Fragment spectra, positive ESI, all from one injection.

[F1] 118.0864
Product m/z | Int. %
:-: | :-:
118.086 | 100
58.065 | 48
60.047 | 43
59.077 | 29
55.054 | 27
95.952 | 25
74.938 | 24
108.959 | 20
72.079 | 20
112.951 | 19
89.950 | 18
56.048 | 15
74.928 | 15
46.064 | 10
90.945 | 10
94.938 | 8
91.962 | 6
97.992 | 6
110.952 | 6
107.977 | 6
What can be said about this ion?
Ion formula C5H12NO2+; adduct and structure open. tR 11.1 min.

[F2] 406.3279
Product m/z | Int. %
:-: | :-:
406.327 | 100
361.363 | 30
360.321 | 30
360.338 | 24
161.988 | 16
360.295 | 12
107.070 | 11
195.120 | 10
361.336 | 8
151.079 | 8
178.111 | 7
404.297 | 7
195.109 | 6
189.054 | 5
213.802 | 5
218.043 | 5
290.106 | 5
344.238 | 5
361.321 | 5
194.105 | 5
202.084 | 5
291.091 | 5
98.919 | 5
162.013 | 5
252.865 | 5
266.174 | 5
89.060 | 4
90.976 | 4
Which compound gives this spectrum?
Ion formula C23H45NNaO3+; adduct and structure open. Another ion of the same compound would help confirm this. tR 12.2 min.

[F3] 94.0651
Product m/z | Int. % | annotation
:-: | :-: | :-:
94.065 | 100 | C6H8N+ precursor
78.034 | 9 | C5H4N+ (CH4 lost)
51.024 | 5 | C4H3+ (C2H5N lost)
53.038 | 4 | 
52.031 | 3 | 
53.001 | 2 | 
79.045 | 2 | 
77.038 | 2 | C6H5+ (NH3 lost)
92.049 | 1 | 
67.053 | 1 | 
53.050 | 1 | 
54.040 | 1 | 
68.026 | 1 | 
50.014 | 1 | 
54.034 | 1 | C3H4N+ (C3H4 lost)
62.976 | 1 | 
52.959 | 1 | 
Best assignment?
Ion formula C6H8N+; adduct and structure open. This scan alone may not settle the call. tR 11.5 min.

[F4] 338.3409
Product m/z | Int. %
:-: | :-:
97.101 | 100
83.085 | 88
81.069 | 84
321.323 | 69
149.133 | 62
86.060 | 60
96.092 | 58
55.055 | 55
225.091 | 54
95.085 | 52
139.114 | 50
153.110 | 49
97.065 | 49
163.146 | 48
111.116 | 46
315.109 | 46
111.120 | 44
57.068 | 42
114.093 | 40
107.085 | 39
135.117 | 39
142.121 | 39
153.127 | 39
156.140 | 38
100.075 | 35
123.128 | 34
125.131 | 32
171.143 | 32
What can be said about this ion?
No confident formula. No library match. tR 11.2 min.

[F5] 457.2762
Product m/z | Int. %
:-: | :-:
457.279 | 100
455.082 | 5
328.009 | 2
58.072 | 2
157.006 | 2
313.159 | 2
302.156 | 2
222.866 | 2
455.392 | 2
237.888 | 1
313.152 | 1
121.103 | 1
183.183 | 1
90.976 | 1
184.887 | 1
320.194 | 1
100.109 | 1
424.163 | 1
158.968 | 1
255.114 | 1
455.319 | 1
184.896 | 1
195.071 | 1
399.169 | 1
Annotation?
Ion formula C22H42NaO8+; adduct and structure open. Another ion of the same compound would help confirm this. tR 12.3 min.

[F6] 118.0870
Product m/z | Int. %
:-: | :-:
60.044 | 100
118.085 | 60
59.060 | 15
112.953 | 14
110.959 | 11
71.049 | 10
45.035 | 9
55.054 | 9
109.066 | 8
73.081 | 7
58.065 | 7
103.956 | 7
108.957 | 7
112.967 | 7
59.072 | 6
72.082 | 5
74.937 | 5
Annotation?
No confident formula. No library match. tR 11.5 min.

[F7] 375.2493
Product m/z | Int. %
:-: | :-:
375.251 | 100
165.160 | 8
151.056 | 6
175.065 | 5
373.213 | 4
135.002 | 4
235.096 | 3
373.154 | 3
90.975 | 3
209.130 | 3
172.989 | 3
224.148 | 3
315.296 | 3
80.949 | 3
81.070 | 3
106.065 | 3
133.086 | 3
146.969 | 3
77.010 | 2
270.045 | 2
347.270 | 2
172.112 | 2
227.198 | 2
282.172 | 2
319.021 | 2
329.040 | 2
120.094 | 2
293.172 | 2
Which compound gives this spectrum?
No confident formula. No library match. tR 11.5 min.

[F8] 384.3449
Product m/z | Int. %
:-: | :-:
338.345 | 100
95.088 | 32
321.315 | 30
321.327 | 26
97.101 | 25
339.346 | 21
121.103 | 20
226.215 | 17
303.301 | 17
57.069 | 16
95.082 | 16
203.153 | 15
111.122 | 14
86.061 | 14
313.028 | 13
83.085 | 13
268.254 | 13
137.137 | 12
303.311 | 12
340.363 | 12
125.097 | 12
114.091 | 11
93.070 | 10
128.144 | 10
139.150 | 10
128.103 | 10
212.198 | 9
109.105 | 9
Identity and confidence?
Ion formula C23H46NO3+; adduct and structure open. This scan alone may not settle the call. tR 12.2 min.

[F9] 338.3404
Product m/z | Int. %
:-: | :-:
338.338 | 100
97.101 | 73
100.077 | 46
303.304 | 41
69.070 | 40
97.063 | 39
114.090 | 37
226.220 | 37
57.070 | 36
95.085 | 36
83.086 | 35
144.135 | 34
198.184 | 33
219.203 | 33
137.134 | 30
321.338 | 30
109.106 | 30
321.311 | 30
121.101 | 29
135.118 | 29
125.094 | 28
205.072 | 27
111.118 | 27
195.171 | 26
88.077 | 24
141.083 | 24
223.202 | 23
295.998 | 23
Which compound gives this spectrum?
Losses from the precursor: H2O + NH3 to 303.304. No confident formula. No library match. tR 11.9 min.

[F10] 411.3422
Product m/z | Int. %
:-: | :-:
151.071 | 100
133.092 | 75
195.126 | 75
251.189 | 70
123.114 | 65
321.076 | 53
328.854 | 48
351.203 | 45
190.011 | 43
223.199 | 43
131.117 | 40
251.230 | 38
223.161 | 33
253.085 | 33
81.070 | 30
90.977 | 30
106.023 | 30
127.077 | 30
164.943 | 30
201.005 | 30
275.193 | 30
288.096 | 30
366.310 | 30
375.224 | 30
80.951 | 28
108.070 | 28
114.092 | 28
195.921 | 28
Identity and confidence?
No confident formula. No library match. tR 11.3 min.

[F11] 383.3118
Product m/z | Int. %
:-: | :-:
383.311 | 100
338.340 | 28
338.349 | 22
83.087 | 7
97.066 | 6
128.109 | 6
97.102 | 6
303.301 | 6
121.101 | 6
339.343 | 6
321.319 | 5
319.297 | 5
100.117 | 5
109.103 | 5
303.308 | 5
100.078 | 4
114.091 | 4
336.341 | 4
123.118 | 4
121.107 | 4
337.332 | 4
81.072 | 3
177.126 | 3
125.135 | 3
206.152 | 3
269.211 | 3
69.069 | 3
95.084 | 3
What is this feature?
Losses from the precursor: CH2O2 + H2O to 319.297. No confident formula. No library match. tR 10.8 min.

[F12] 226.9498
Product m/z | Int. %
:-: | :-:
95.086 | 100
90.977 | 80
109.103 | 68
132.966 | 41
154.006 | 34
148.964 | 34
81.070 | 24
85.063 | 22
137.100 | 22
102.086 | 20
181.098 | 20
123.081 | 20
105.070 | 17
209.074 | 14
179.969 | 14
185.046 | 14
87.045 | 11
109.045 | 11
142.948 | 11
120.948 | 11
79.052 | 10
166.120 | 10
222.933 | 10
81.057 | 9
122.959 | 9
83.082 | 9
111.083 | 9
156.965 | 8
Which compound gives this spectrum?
No confident formula. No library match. tR 12.0 min.

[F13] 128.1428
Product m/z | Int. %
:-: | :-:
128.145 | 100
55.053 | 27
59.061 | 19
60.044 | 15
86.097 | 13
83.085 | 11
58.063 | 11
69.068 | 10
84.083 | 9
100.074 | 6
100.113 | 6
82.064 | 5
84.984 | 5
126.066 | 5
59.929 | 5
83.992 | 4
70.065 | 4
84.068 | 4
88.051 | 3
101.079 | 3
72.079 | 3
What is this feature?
Losses from the precursor: C3H6 to 86.097, C2H7N to 83.085, C3H9N to 69.068. No confident formula. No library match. tR 12.3 min.

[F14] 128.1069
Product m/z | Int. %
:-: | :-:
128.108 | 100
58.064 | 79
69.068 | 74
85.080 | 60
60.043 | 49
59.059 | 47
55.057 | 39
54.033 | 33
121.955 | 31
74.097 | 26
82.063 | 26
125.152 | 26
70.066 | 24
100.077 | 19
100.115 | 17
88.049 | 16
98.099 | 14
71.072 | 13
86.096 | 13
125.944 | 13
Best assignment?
Ion formula C7H14NO+; adduct and structure open. This scan alone may not settle the call. tR 12.0 min.

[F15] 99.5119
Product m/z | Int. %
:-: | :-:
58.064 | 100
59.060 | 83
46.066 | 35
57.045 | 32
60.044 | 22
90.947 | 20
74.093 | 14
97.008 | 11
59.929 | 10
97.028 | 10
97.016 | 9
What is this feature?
No confident formula. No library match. tR 11.1 min.

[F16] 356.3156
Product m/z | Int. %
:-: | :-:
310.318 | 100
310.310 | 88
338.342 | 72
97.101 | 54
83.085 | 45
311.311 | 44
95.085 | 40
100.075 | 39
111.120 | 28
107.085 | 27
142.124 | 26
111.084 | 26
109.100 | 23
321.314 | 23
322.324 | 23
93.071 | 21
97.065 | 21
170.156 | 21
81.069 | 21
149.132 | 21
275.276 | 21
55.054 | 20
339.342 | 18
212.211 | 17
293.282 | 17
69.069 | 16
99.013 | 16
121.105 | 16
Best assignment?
Ion formula C21H42NO3+; adduct and structure open. This scan alone may not settle the call. tR 10.7 min.

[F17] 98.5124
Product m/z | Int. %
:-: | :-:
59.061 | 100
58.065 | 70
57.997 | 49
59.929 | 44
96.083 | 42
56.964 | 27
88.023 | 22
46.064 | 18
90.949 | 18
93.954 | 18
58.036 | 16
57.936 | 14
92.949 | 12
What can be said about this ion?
No confident formula. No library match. tR 10.9 min.

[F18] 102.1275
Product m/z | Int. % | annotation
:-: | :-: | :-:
102.128 | 100 | C6H16N+ precursor
58.065 | 18 | C3H8N+ (C3H8 lost)
74.097 | 16 | C4H12N+ (C2H4 lost)
59.060 | 13 | 
100.079 | 4 | 
49.031 | 2 | 
60.045 | 1 | 
72.080 | 1 | C4H10N+ (C2H6 lost)
58.038 | 1 | 
72.931 | 1 | 
45.032 | 1 | 
95.020 | 1 | 
46.064 | 1 | 
What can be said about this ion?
Ion formula probably C6H16N+. This spectrum alone may not be enough to confirm it. tR 11.5 min.
Structure candidates for C6H15N [M+H]+, most likely first: Triethylamine, CCN(CC)CC, p=28%; hexylamine, CCCCCCN, p=20%; other, p=52%

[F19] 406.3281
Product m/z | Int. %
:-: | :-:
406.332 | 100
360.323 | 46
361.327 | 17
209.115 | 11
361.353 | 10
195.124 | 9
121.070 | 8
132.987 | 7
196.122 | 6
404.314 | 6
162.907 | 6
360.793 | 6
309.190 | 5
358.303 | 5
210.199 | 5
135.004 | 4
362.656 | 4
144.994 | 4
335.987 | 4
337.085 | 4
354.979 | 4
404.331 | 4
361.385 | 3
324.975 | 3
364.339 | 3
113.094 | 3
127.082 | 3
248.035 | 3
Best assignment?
Ion formula probably C25H44NO3+. This scan alone may not settle the call. tR 11.5 min.

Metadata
MS platform: UHPLC-ESI-MS qTof
Study design: Metabolomic profiles of a worldwide collection of brown algae of the order Dictyotales were acquired to link chemistry to phylogeny and environment. Runs are individual algal specimens plus methanol blanks.
Sample metadata: run type: blank
Project: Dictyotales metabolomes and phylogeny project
